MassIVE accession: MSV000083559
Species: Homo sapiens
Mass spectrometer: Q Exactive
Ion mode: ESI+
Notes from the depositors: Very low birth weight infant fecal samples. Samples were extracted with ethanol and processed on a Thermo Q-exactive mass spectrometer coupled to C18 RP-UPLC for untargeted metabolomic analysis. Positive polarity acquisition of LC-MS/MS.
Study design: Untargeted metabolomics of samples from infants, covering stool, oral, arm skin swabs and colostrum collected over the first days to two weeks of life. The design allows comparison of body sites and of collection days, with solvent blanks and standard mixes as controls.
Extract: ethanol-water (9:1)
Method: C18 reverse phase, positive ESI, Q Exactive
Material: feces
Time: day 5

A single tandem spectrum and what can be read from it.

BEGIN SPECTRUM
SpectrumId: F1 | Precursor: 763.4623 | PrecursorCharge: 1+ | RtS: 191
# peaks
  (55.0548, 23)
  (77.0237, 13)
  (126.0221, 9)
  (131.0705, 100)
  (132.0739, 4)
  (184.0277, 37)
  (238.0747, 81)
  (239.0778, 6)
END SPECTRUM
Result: Small ions: 77.0237 C2H5O3+, 55.0548 C4H7+.
